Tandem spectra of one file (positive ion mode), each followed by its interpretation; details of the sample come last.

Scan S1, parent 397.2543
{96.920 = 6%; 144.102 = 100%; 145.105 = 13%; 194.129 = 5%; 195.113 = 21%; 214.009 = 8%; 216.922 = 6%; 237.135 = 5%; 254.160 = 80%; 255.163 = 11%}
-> Tentative composition C18H33N6O4+. Elutes at 0.3 min.
Peaks: m/z 254.160 C11H20N5O2+; m/z 237.135 C11H17N4O2+; m/z 195.113 C10H15N2O2+; m/z 194.129 C10H16N3O+; m/z 144.102 C7H14NO2+

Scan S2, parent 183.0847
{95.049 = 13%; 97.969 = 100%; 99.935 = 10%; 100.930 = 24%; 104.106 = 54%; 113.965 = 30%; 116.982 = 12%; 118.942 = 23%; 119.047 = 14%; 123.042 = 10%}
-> Composition C9H12NO3+; not identified further. What was isolated is the M+1 isotope of that ion. Elutes at 0.4 min.

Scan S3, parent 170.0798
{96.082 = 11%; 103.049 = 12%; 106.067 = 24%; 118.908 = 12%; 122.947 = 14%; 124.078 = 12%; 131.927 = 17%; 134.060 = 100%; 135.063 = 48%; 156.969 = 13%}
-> Ion C8H12NO3+, likely [M+H]+ of C8H11NO3; structure open. Much of the strong signal is not assigned to this ion. Elutes at 0.4 min.

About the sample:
Organism or sample type: Penicillium solitum
Instrument: compact
Preparation in this study: Cultures grown on Cheese Curd Agar, extracted with acetonitrile, analysed by LC-MS/MS on a Bruker compact instrument.
Study design: Wild type and laeA regulator mutant Penicillium solitum were grown on cheese curd agar and extracted with acetonitrile. The design compares the secondary metabolite profiles of the mutant with wild type, with an uninoculated agar control.
Method: LC-MS/MS, Bruker compact
Genotype: laeA knockout
Medium: Cheese Curd Agar
Extract: acetonitrile
Data set: 20200304 WT laeA P.solitum extracts
Keywords: fungi, laeA
